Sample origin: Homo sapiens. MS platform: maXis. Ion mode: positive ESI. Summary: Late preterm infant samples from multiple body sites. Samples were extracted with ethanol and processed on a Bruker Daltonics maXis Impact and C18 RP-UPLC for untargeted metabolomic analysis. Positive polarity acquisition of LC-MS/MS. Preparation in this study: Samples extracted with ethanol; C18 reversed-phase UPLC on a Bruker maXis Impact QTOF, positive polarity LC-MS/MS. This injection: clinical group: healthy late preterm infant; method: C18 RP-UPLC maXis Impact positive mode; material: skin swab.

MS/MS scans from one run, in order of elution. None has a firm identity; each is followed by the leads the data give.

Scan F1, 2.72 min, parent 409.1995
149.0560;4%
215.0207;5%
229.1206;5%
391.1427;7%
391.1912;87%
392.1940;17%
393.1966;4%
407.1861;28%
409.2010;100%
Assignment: Candidate ion formulas, none certain: C20H29N2O7+ (85% of fragment height). Losses from the precursor: H2O to 391.1912.

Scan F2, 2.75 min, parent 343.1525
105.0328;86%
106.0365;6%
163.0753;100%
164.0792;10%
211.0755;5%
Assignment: Tentatively Di(propylene glycol) dibenzoate, CC(COCC(C)OC(=O)c1ccccc1)OC(=O)c1ccccc1 (C20H22O5, [M+H]+). Likely class: Benzene and substituted derivatives. Estimated probability 0.61.
Chance of each structure for C20H22O5 [M+H]+: Di(propylene glycol) dibenzoate, CC(COCC(C)OC(=O)c1ccccc1)OC(=O)c1ccccc1, p=0.61 | 2-(2-benzoyloxypropoxy)propyl benzoate, CC(COC(=O)c1ccccc1)OCC(C)OC(=O)c1ccccc1, p=0.11 | 3-(3-benzoyloxypropoxy)propyl benzoate, O=C(OCCCOCCCOC(=O)c1ccccc1)c1ccccc1, p=0.10 | 2-(1-benzoyloxypropan-2-yloxy)propyl benzoate, CC(COC(=O)c1ccccc1)OC(C)COC(=O)c1ccccc1, p=0.09 | something else, p=0.09
Peak formulas, by exact mass: m/z 211.0755 C14H11O2+ loss of C6H12O3 | m/z 163.0753 C10H11O2+ loss of C10H12O3 | m/z 105.0328 C7H5O+

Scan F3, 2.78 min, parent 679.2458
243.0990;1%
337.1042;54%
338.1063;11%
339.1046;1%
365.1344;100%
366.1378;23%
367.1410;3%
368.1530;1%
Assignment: Candidate ion formulas, none certain: C29H43O18+ (97% of fragment height).

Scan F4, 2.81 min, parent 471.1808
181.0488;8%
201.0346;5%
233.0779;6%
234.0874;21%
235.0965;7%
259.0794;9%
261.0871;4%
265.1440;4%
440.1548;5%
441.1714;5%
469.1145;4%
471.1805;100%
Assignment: Likely formula C20H32O11 ([M+Na]+, ion C20H32NaO11+). This scan alone may not settle the call. Estimated probability 0.87.
Chance of each structure for C20H32O11 [M+Na]+: COc1cc(OC(CO)COC2OC(CO)C(O)C(O)C2O)c(OC)cc1CCCO, p=0.23 | COc1cc(CCCO)cc(OC)c1OC(CO)COC1OC(CO)C(O)C(O)C1O (in silico), p=0.10 | something else, p=0.67
Peak formulas, by exact mass: m/z 471.1805 C20H32NaO11+ precursor | m/z 441.1714 C19H30NaO10+ loss of CH2O | m/z 233.0779 C11H14NaO4+

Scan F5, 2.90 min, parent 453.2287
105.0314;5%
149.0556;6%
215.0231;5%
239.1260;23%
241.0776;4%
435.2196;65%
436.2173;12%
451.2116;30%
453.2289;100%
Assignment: Likely formula C19H34N4O7 ([M+Na]+, ion C19H34N4NaO7+). Another ion of the same compound would help confirm this. Estimated probability 0.85.
Peak formulas, by exact mass: m/z 453.2289 C19H34N4NaO7+ precursor | m/z 435.2196 C19H32N4NaO6+ loss of H2O | m/z 149.0556 C4H9N2O4+

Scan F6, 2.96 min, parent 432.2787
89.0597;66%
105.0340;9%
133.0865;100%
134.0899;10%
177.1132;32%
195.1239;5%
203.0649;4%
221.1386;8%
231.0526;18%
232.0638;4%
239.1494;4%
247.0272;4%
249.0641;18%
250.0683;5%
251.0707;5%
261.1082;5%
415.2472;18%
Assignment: [M+NH4]+ of C18H38O10, probably Nonaethylene glycol, OCCOCCOCCOCCOCCOCCOCCOCCOCCO. Likely class: Organooxygen compounds. Estimated probability 0.84.
Chance of each structure for C18H38O10 [M+NH4]+: Nonaethylene glycol, OCCOCCOCCOCCOCCOCCOCCOCCOCCO, p=0.84 | something else, p=0.16
Peak formulas, by exact mass: m/z 239.1494 C10H23O6+ (*OCCOCCOCCOCCOCCO) | m/z 221.1386 C10H21O5+ (*CCOCCOCCOCCOCCO) | m/z 195.1239 C8H19O5+ (*OCCOCCOCCOCCO) | m/z 177.1132 C8H17O4+ (*CCOCCOCCOCCO) | m/z 133.0865 C6H13O3+ (*CCOCCOCCO) | m/z 105.0340 C7H5O+ | m/z 89.0597 C4H9O2+ (*CCOCCO)

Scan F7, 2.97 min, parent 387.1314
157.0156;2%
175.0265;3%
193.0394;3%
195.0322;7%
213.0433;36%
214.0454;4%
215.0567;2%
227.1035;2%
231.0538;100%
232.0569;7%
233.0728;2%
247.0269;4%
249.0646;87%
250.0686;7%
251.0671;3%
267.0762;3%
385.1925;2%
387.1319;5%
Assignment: Candidate ion formulas, none certain: C18H19N4O6+ (97% of fragment height).

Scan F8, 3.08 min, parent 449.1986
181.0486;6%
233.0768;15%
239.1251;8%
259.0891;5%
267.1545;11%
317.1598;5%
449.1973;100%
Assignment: Likely formula C18H34O11 ([M+Na]+, ion C18H34NaO11+). Another ion of the same compound would help confirm this. Estimated probability 0.80.
Peak formulas, by exact mass: m/z 449.1973 C18H34NaO11+ precursor | m/z 267.1545 C13H24NaO4+ loss of C5H10O7 | m/z 239.1251 C11H20NaO4+

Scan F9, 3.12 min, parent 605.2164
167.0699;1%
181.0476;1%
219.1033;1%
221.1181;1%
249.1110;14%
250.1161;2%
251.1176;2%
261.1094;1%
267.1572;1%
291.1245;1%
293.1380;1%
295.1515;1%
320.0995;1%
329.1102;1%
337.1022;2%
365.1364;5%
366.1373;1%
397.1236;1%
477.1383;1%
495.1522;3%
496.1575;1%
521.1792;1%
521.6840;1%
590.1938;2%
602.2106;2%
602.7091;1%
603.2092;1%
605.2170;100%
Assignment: Tentatively COc1cc(C2c3c(cc(OC)c(OC)c3O)CC(CO)C2COC2OC(CO)C(O)C(O)C2O)cc(OC)c1O or a related isomer (C28H38O13, [M+Na]+). Estimated probability 0.52.
Chance of each structure for C28H38O13 [M+Na]+: Lyoniresinol 9'-glucoside, COc1cc(C2c3c(cc(OC)c(O)c3OC)CC(CO)C2COC2OC(CO)C(O)C(O)C2O)cc(OC)c1O, p=0.30 | Lyoniresinol 9-glucoside, COc1cc(C2c3c(cc(OC)c(O)c3OC)CC(COC3OC(CO)C(O)C(O)C3O)C2CO)cc(OC)c1O, p=0.13 | COc1cc(C2c3c(cc(OC)c(OC)c3O)CC(CO)C2COC2OC(CO)C(O)C(O)C2O)cc(OC)c1O, p=0.08 | COc1cc(C2c3cc(OC)c(OC4OC(CO)C(O)C(O)C4O)c(OC)c3CC(CO)C2CO)cc(OC)c1O, p=0.08 | something else, p=0.41
Peak formulas, by exact mass: m/z 605.2170 C28H38NaO13+ precursor | m/z 397.1236 C20H22NaO7+ | m/z 365.1364 C20H22NaO5+ | m/z 329.1102 C11H21O11+ | m/z 291.1245 C16H19O5+ | m/z 261.1094 C13H18NaO4+ | m/z 221.1181 C13H17O3+ | m/z 219.1033 C13H15O3+ | m/z 181.0476 C7H10NaO4+

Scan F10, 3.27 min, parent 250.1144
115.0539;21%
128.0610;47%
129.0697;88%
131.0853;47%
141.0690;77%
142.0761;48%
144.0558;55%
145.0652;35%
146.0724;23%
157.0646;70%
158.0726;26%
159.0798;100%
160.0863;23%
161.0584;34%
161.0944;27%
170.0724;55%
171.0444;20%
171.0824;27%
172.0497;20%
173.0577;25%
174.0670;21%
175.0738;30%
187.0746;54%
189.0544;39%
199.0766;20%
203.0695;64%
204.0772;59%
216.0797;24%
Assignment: Ion formula probably C14H17O4+. The selected precursor is its M+1 isotope peak. Estimated probability 0.87.

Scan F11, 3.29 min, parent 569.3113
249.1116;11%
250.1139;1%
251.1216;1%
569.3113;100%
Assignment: [M+Na]+ of C24H50O13, probably dodecaethylene glycol, OCCOCCOCCOCCOCCOCCOCCOCCOCCOCCOCCOCCO. Another ion of the same compound would help confirm this. Estimated probability 0.74.

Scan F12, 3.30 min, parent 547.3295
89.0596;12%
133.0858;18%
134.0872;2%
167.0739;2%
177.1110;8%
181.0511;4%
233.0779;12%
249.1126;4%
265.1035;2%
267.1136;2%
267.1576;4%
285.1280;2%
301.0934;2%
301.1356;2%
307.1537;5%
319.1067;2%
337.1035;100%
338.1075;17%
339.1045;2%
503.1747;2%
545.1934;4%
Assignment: Composition C24H51O13+; not identified further. Much of the strong signal is not assigned to this ion.

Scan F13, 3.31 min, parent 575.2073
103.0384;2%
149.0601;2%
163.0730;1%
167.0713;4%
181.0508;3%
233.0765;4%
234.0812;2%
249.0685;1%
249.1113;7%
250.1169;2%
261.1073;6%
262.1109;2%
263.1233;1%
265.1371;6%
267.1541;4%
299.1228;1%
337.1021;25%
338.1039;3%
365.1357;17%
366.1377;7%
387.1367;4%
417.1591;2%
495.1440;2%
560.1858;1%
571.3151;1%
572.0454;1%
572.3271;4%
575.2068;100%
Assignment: Likely Lyoniside, COc1cc(C2c3c(cc(OC)c(O)c3OC)CC(CO)C2COC2OCC(O)C(O)C2O)cc(OC)c1O or a close isomer (C27H36O12, [M+Na]+). This scan alone may not settle the call. Estimated probability 0.73.
Chance of each structure for C27H36O12 [M+Na]+: Lyoniside, COc1cc(C2c3c(cc(OC)c(O)c3OC)CC(CO)C2COC2OCC(O)C(O)C2O)cc(OC)c1O, p=0.21 | COc1cc(C2c3c(cc(OC)c(OC4OCC(O)C(O)C4O)c3OC)CC(CO)C2CO)cc(OC)c1O, p=0.04 | something else, p=0.75
Peak formulas, by exact mass: m/z 575.2068 C27H36NaO12+ precursor | m/z 495.1440 C21H28NaO12+ loss of C6H8 | m/z 417.1591 C22H25O8+ loss of C5H11NaO4 | m/z 365.1357 C20H22NaO5+ | m/z 337.1021 C18H18NaO5+ | m/z 299.1228 C16H20NaO4+ | m/z 267.1541 C13H24NaO4+ | m/z 263.1233 C13H20NaO4+ | m/z 261.1073 C13H18NaO4+ | m/z 233.0765 C11H14NaO4+ | m/z 181.0508 C9H9O4+ | m/z 167.0713 C9H11O3+ | m/z 163.0730 C8H12NaO2+ | m/z 149.0601 C9H9O2+ | m/z 103.0384 C4H7O3+

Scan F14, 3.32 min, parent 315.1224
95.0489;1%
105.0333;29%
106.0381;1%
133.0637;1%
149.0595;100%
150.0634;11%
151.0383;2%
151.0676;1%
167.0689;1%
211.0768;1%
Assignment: Tentatively Diethylene glycol dibenzoate, O=C(OCCOCCOC(=O)c1ccccc1)c1ccccc1 (C18H18O5, [M+H]+). Estimated probability 0.56.
Chance of each structure for C18H18O5 [M+H]+: Diethylene glycol dibenzoate, O=C(OCCOCCOC(=O)c1ccccc1)c1ccccc1, p=0.56 | something else, p=0.44
Peak formulas, by exact mass: m/z 149.0595 C9H9O2+ loss of C9H10O3 | m/z 105.0333 C7H5O+

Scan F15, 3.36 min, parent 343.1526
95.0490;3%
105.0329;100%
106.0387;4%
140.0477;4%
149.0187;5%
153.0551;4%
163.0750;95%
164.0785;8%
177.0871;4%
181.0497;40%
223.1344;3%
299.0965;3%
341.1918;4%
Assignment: Tentatively Di(propylene glycol) dibenzoate, CC(COCC(C)OC(=O)c1ccccc1)OC(=O)c1ccccc1 (C20H22O5, [M+H]+). Estimated probability 0.59.
Chance of each structure for C20H22O5 [M+H]+: Di(propylene glycol) dibenzoate, CC(COCC(C)OC(=O)c1ccccc1)OC(=O)c1ccccc1, p=0.59 | 2-(2-benzoyloxypropoxy)propyl benzoate, CC(COC(=O)c1ccccc1)OCC(C)OC(=O)c1ccccc1, p=0.11 | 3-(3-benzoyloxypropoxy)propyl benzoate, O=C(OCCCOCCCOC(=O)c1ccccc1)c1ccccc1, p=0.10 | 2-(1-benzoyloxypropan-2-yloxy)propyl benzoate, CC(COC(=O)c1ccccc1)OC(C)COC(=O)c1ccccc1, p=0.09 | something else, p=0.11
Peak formulas, by exact mass: m/z 181.0497 C9H9O4+ loss of C11H14O | m/z 163.0750 C10H11O2+ loss of C10H12O3 | m/z 105.0329 C7H5O+
